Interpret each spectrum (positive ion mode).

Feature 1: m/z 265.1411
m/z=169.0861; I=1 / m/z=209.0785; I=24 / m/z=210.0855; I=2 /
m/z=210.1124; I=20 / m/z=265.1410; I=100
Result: Ion C13H22NaO4+, likely [M+Na]+ of C13H22O4; structure open. It comes off at 11.4 min.
Peak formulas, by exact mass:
- 265.1410: precursor
- 209.0785: C9H14NaO4+ loss of C4H8

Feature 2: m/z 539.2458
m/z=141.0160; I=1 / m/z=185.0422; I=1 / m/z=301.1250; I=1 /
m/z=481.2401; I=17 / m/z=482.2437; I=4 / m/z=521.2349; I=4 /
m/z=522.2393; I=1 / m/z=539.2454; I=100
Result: Ion C25H40NaO11+, likely [M+Na]+ of C25H40O11; structure open. It comes off at 11.6 min.
Peak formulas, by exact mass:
- 539.2454: precursor
- 521.2349: C25H38NaO10+ loss of H2O
- 481.2401: C23H38NaO9+ loss of C2H2O2
- 301.1250: C12H22NaO7+
- 185.0422: C6H10NaO5+

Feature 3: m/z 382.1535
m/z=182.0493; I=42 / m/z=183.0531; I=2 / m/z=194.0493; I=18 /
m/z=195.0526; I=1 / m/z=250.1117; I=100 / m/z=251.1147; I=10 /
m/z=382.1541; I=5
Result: Likely CSc1nc(NCC=C(C)C)c2ncn(C3OC(CO)C(O)C3O)c2n1 (C16H23N5O4S, [M+H]+). Class: Purine nucleosides. It comes off at 11.6 min.
Chance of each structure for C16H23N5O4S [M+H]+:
- CSc1nc(NCC=C(C)C)c2ncn(C3OC(CO)C(O)C3O)c2n1 0.75
- none of these 0.25
Peak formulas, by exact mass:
- 382.1541: precursor
- 250.1117: C11H16N5S+ (*n1cnc2c(NCC=C(C)C)nc(SC)nc21)
- 194.0493: C7H8N5S+
- 182.0493: C6H8N5S+

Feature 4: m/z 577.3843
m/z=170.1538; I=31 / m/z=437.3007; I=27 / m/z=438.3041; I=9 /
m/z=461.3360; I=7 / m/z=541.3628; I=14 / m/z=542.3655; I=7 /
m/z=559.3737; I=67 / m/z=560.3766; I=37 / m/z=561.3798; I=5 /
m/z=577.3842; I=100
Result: Best ion formula, uncertain: C32H53N2O7+. It comes off at 11.7 min.
Peak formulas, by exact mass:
- 577.3842: precursor
- 559.3737: C32H51N2O6+ loss of H2O
- 541.3628: C32H49N2O5+ loss of 2 H2O
- 461.3360: C27H45N2O4+
- 437.3007: C24H41N2O5+
- 170.1538: C10H20NO+

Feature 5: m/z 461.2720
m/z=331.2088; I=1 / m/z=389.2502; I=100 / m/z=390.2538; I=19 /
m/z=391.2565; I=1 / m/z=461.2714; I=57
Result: Ion C21H42NaO9+, likely [M+Na]+ of C21H42O9; structure open. It comes off at 11.7 min.
Chance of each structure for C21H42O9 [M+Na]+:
- CC(O)COC(C)COC(C)COC(C)COC(C)COC(C)COCCC(=O)O 0.24
- CC(O)COC(C)COC(C)COC(C)COC(C)COC(C)COC(C)C(=O)O (in silico) 0.11
- none of these 0.65
Peak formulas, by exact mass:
- 461.2714: precursor
- 389.2502: C18H38NaO7+ loss of C3H4O2

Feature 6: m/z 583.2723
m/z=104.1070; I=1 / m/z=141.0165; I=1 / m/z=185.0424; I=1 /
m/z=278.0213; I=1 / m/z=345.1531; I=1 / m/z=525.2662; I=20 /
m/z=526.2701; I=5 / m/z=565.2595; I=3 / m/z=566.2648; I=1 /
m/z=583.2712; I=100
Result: Ion C27H44NaO12+, likely [M+Na]+ of C27H44O12; structure open. This ion alone may not settle the call. It comes off at 11.8 min.
Peak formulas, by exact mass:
- 583.2712: precursor
- 565.2595: C27H42NaO11+ loss of H2O
- 525.2662: C25H42NaO10+ loss of C2H2O2
- 185.0424: C6H10NaO5+

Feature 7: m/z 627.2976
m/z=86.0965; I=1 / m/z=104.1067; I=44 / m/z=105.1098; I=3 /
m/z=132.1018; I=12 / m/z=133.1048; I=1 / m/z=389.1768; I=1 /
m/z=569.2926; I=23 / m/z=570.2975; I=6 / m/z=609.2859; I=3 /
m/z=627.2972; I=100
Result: Best ion formula, uncertain: C29H48NaO13+. This ion alone may not settle the call. It comes off at 12.0 min.

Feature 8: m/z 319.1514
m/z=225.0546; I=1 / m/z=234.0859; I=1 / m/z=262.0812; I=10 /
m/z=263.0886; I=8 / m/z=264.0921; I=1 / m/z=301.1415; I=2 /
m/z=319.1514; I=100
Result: Ion C16H24NaO5+, likely [M+Na]+ of C16H24O5; structure open. It comes off at 12.0 min.
Peak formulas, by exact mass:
- 319.1514: precursor
- 301.1415: C16H22NaO4+ loss of H2O
- 263.0886: C12H16NaO5+ loss of C4H8
- 262.0812: C12H15NaO5+•

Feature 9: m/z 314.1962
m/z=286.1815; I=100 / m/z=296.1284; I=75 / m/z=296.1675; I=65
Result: Best ion formula, uncertain: C16H28NO5+. This ion alone may not settle the call. It comes off at 12.1 min.

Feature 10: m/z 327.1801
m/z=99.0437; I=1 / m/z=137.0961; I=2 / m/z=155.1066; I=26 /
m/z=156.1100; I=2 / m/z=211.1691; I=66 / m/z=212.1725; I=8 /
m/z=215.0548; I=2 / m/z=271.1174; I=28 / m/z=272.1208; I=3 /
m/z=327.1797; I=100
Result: Ion C17H27O6+, likely [M+H]+ of C17H26O6; structure open. A better scan would help confirm this. It comes off at 12.2 min.
Peak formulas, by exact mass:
- 327.1797: precursor
- 271.1174: C13H19O6+ loss of C4H8
- 211.1691: C13H23O2+
- 155.1066: C9H15O2+

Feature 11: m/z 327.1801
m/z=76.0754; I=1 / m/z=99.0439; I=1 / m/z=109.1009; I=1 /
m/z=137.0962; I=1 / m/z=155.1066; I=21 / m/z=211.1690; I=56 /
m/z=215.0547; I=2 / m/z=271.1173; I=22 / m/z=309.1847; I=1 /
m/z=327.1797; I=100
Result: Composition C17H27O6+; not identified further. A better scan would help confirm this. It comes off at 12.5 min.
Peak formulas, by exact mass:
- 327.1797: precursor
- 271.1173: C13H19O6+ loss of C4H8
- 211.1690: C13H23O2+
- 155.1066: C9H15O2+

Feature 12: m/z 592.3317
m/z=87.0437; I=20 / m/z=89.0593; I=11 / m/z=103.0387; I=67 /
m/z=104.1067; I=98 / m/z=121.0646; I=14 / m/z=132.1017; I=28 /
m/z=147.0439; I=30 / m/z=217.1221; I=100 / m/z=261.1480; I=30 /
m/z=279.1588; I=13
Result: Candidate ion formulas, none certain: C28H50NO12+ (94% of fragment height). Under C28H50NO12+: main product ions: 279.1588 C16H23O4+, 261.1480 C16H21O3+, 217.1221 C14H17O2+, 147.0439 C9H7O2+, 121.0646 C8H9O+, 103.0387 C4H7O3+, 89.0593 C4H9O2+, 87.0437 C4H7O2+. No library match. It comes off at 12.7 min.

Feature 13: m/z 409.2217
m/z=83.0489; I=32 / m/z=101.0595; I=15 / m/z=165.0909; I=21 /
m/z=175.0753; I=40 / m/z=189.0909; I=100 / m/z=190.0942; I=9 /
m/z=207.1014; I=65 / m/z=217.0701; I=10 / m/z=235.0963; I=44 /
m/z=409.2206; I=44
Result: Candidate ion formulas, none certain: C22H33O7+ (87% of fragment height). If right, neutral C22H32O7, [M+H]+. Under C22H33O7+: fragments: 235.0963 C13H15O4+, 217.0701 C9H13O6+, 207.1014 C12H15O3+, 189.0909 C12H13O2+, 175.0753 C11H11O2+, 165.0909 C10H13O2+, 101.0595 C5H9O2+, 83.0489 C5H7O+. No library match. It comes off at 12.7 min.

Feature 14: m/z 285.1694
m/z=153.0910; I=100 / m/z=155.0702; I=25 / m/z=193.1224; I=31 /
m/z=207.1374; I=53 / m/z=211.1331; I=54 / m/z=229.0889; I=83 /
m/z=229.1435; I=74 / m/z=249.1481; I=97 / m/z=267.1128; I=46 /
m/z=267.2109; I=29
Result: Tentatively Dihydroartemisinin, CC1CCC2C(C)C(O)OC3OC4(C)CCC1C32OO4 or a related isomer (C15H24O5, [M+H]+). It comes off at 12.8 min.
Chance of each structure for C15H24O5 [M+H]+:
- Dihydroartemisinin, CC1CCC2C(C)C(O)OC3OC4(C)CCC1C32OO4 0.24
- CC1CCC2C(C)CCC3C(C)C(=O)OC(O1)C23OO 0.07
- none of these 0.69
Peak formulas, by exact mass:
- 249.1481: C15H21O3+ loss of 2 H2O
- 229.1435: C12H21O4+ loss of C3H4O
- 211.1331: C12H19O3+ loss of C3H6O2
- 207.1374: C13H19O2+ loss of C2H6O3
- 193.1224: C12H17O2+ loss of C3H8O3
- 155.0702: C8H11O3+
- 153.0910: C9H13O2+

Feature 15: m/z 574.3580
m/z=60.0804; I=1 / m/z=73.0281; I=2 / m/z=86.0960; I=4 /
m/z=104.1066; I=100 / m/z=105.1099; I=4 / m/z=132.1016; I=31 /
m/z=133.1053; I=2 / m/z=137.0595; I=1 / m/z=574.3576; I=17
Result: Candidate ion formulas, none certain: C29H52NO10+ (86% of fragment height). Under C29H52NO10+: fragments: 132.1016 C6H14NO2+, 104.1066 C5H14NO+, 86.0960 C5H12N+. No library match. It comes off at 12.8 min.

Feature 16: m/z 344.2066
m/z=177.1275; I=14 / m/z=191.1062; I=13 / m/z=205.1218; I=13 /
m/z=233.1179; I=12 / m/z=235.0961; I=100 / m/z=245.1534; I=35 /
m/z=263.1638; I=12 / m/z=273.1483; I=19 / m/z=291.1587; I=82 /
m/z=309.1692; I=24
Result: Ion C17H30NO6+, likely [M+NH4]+ of C17H26O6; structure open. It comes off at 13.0 min.
Peak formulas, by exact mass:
- 309.1692: C17H25O5+ loss of H2O + NH3
- 291.1587: C17H23O4+ loss of 2 H2O + NH3
- 273.1483: C17H21O3+ loss of H9NO3
- 263.1638: C16H23O3+ loss of CH7NO3
- 245.1534: C16H21O2+ loss of CH9NO4
- 177.1275: C12H17O+

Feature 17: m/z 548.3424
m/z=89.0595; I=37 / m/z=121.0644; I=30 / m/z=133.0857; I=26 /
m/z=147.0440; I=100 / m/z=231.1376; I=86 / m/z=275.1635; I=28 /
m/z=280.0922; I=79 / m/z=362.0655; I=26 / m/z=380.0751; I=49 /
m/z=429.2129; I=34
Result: Ion C27H50NO10+, likely [M+NH4]+ of C27H46O10; structure open. It comes off at 13.0 min.
Peak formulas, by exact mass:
- 275.1635: C17H23O3+
- 231.1376: C15H19O2+
- 147.0440: C9H7O2+
- 133.0857: C6H13O3+
- 121.0644: C8H9O+
- 89.0595: C4H9O2+

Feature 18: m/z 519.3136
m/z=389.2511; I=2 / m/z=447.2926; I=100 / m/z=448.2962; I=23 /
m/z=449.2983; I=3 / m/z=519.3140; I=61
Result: Ion C24H48NaO10+, likely [M+Na]+ of C24H48O10; structure open. Class: Carboxylic acids and derivatives. It comes off at 13.0 min.
Chance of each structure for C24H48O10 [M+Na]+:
- CC(O)COC(C)COC(C)COC(C)COC(C)COC(C)COC(C)COCCC(=O)O 0.22
- CC(O)COC(C)COC(C)COC(C)COC(C)COC(C)COC(C)COC(C)C(=O)O (in silico) 0.04
- CCCCCCCOCCOCCOCCOCCOCCOCCOCCOCCC(=O)O 0.03
- CC(CO)OCC(C)OCC(C)OCC(C)OCC(C)OCC(C)OCC(C)OCCC(=O)O (in silico) 0.03
- none of these 0.68
Peak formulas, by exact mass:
- 519.3140: precursor
- 447.2926: C21H44NaO8+ loss of C3H4O2

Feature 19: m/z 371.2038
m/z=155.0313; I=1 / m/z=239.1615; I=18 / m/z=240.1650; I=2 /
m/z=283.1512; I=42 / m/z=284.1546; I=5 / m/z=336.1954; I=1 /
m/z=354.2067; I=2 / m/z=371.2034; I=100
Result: Ion C17H32NaO7+, likely [M+Na]+ of C17H32O7; structure open. It comes off at 13.3 min.
Peak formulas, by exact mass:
- 371.2034: precursor
- 283.1512: C13H24NaO5+ loss of C4H8O2
- 239.1615: C12H24NaO3+

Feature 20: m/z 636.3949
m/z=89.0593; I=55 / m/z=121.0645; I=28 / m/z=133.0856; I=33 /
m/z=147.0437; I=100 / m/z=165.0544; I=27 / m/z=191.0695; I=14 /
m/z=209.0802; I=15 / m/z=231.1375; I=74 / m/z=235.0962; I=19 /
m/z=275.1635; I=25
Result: Low-mass fragments fit 133.0856 C6H13O3+, 121.0645 C8H9O+, 89.0593 C4H9O2+. Possible markers: 133.0856 (polyethylene glycol unit), 89.0593 (polyethylene glycol unit). Formula: undetermined. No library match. It comes off at 13.3 min.

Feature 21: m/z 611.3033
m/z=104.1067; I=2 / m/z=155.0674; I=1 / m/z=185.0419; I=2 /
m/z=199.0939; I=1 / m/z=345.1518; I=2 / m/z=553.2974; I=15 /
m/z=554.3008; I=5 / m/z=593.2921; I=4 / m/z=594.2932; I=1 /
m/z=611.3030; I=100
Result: Best ion formula, uncertain: C29H48NaO12+. It comes off at 13.4 min.
Peak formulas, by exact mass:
- 611.3030: precursor
- 593.2921: C29H46NaO11+ loss of H2O
- 553.2974: C27H46NaO10+ loss of C2H2O2
- 345.1518: C14H26NaO8+
- 199.0939: C8H16NaO4+
- 185.0419: C6H10NaO5+
- 155.0674: C6H12NaO3+

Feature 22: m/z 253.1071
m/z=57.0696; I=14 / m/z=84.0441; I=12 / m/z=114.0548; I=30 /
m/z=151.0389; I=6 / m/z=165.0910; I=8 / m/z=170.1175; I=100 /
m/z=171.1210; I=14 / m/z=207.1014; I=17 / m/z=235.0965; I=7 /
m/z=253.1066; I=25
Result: Mass differences fit CH2O2 to 207.1014. Low-mass fragments fit 165.0910 C10H13O2+, 114.0548 C5H8NO2+, 84.0441 C4H6NO+, 57.0696 C4H9+. Formula: undetermined. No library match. It comes off at 13.4 min.

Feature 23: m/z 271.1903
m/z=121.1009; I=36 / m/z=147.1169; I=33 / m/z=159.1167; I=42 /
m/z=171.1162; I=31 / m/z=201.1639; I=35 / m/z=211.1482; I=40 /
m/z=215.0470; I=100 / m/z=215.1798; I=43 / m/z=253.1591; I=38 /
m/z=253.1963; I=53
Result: Ion C15H27O4+, likely [M+H]+ of C15H26O4; structure open. A better scan would help confirm this. It comes off at 13.7 min.
Peak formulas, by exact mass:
- 171.1162: C13H15+
- 159.1167: C12H15+
- 147.1169: C11H15+
- 121.1009: C9H13+

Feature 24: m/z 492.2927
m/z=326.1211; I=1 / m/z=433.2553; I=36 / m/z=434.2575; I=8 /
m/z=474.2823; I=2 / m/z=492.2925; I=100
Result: Best ion formula, uncertain: C25H43NNaO7+. It comes off at 14.0 min.
Peak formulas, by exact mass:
- 492.2925: precursor
- 474.2823: C25H41NNaO6+ loss of H2O
- 433.2553: C23H38NaO6+ loss of C2H5NO

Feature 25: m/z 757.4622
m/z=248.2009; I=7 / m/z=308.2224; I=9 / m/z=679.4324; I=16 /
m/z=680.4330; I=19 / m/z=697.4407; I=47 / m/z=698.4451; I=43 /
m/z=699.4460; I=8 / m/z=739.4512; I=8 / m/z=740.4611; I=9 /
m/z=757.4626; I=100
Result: Best ion formula, uncertain: C42H65N2O10+. A better scan would help confirm this. It comes off at 14.0 min.
Peak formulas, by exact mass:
- 757.4626: precursor
- 740.4611: C42H64N2O9+•
- 739.4512: C42H63N2O9+ loss of H2O
- 697.4407: C40H61N2O8+ loss of C2H4O2
- 679.4324: C40H59N2O7+ loss of C2H6O3
- 308.2224: C18H30NO3+
- 248.2009: C16H26NO+

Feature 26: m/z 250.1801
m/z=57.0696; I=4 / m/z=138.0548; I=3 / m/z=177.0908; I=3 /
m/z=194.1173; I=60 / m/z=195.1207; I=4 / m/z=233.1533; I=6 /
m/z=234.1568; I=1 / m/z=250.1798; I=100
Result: Tentatively 3,5-ditert-butyl-4-hydroxybenzamide, CC(C)(C)c1cc(C(N)=O)cc(C(C)(C)C)c1O (C15H23NO2, [M+H]+). Class: Benzene and substituted derivatives. It comes off at 14.1 min.
Chance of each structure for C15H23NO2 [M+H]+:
- 3,5-ditert-butyl-4-hydroxybenzamide, CC(C)(C)c1cc(C(N)=O)cc(C(C)(C)C)c1O 0.61
- 2,3-ditert-butyl-4-hydroxybenzamide, CC(C)(C)c1c(O)ccc(C(N)=O)c1C(C)(C)C 0.04
- none of these 0.35
Peak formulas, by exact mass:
- 250.1798: precursor
- 233.1533: C15H21O2+ loss of NH3
- 194.1173: C11H16NO2+ loss of C4H8
- 177.0908: C11H13O2+ loss of C4H11N
- 138.0548: C7H8NO2+
- 57.0696: C4H9+

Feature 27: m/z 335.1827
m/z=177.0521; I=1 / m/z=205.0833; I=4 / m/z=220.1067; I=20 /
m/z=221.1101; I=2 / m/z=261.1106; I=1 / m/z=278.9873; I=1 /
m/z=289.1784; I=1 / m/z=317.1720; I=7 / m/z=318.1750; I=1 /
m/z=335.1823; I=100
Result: Ion C17H28NaO5+, likely [M+Na]+ of C17H28O5; structure open. It comes off at 14.3 min.
Peak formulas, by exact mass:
- 335.1823: precursor
- 317.1720: C17H26NaO4+ loss of H2O
- 205.0833: C10H14NaO3+
- 177.0521: C8H10NaO3+

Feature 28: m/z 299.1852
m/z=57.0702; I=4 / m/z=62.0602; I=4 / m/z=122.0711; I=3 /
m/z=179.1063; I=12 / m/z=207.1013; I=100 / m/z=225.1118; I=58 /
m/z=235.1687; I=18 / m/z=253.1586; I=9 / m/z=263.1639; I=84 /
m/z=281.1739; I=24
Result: Ion C16H27O5+, likely [M+H]+ of C16H26O5; structure open. It comes off at 14.4 min.
Peak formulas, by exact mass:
- 281.1739: C16H25O4+ loss of H2O
- 263.1639: C16H23O3+ loss of 2 H2O
- 235.1687: C15H23O2+ loss of CH2O2 + H2O
- 225.1118: C12H17O4+ loss of C4H10O
- 179.1063: C11H15O2+
- 57.0702: C4H9+

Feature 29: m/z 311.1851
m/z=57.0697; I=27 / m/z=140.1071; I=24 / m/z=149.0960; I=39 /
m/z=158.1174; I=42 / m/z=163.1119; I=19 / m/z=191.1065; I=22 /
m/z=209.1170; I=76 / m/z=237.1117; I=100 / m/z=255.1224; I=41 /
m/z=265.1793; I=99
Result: Ion C17H27O5+, likely [M+H]+ of C17H26O5; structure open. It comes off at 14.5 min.
Peak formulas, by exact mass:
- 265.1793: C16H25O3+ loss of CH2O2
- 255.1224: C13H19O5+ loss of C4H8
- 237.1117: C13H17O4+ loss of C4H10O
- 209.1170: C12H17O3+
- 191.1065: C12H15O2+
- 163.1119: C11H15O+
- 149.0960: C10H13O+
- 57.0697: C4H9+

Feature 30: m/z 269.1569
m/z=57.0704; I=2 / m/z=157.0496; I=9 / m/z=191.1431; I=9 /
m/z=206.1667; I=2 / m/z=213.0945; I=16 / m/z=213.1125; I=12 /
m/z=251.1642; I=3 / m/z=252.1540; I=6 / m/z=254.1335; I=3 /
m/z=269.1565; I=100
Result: Ion C15H25O2S+, likely [M+H]+ of C15H24O2S; structure open. Class: Benzene and substituted derivatives. It comes off at 14.8 min.
Chance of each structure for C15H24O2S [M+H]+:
- 2,6-ditert-butyl-4-methylsulfinylphenol, CS(=O)c1cc(C(C)(C)C)c(O)c(C(C)(C)C)c1 0.48
- none of these 0.52
Peak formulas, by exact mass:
- 269.1565: precursor
- 254.1335: C14H22O2S+•
- 252.1540: C15H24OS+•
- 213.0945: C11H17O2S+ loss of C4H8
- 206.1667: C14H22O+•
- 191.1431: C13H19O+ loss of C2H6OS
- 57.0704: C4H9+

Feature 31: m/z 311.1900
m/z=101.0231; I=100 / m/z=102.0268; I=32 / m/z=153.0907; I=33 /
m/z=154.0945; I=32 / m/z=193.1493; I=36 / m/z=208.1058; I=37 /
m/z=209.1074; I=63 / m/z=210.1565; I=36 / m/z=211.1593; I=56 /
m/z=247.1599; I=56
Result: Low-mass fragments fit 101.0231 C4H5O3+. Formula: undetermined. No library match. It comes off at 15.0 min.

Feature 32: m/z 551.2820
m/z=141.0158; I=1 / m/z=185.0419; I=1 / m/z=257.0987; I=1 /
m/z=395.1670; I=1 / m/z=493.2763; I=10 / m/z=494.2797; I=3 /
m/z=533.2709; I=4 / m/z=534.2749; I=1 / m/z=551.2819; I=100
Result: Ion C27H44NaO10+, likely [M+Na]+ of C27H44O10; structure open. It comes off at 15.1 min.
Peak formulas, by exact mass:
- 551.2819: precursor
- 533.2709: C27H42NaO9+ loss of H2O
- 493.2763: C25H42NaO8+ loss of C2H2O2
- 395.1670: C18H28NaO8+
- 257.0987: C10H18NaO6+
- 185.0419: C6H10NaO5+
- 141.0158: C4H6NaO4+

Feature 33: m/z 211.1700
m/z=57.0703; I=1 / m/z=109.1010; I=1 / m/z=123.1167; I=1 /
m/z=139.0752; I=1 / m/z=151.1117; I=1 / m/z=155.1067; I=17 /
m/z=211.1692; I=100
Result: Ion C13H23O2+, likely [M+H]+ of C13H22O2; structure open. It comes off at 15.2 min.
Peak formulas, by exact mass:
- 211.1692: precursor
- 155.1067: C9H15O2+ loss of C4H8
- 109.1010: C8H13+
- 57.0703: C4H9+

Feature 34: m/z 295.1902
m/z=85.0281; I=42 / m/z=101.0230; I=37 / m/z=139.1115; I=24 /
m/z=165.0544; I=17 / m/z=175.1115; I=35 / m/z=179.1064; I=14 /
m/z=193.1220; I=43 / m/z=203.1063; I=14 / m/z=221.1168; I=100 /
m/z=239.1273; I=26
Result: Ion C17H27O4+, likely [M+H]+ of C17H26O4; structure open. It comes off at 15.2 min.
Peak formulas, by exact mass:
- 239.1273: C13H19O4+ loss of C4H8
- 221.1168: C13H17O3+ loss of C4H10O
- 193.1220: C12H17O2+
- 179.1064: C11H15O2+
- 175.1115: C12H15O+
- 165.0544: C9H9O3+
- 139.1115: C9H15O+
- 101.0230: C4H5O3+
- 85.0281: C4H5O2+

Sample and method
Source: Ostreopsis
Acquired on: LTQ Orbitrap Elite
Sample: material: culture supernatant; extract: PPL solid phase extraction at pH 8
Data set: Non-targted LC-MS/MS of Ostreopsis exometabolome from culture PPL extracts and PLTX standard
Tags: Ostreopsis, DOM, exometabolome
MassIVE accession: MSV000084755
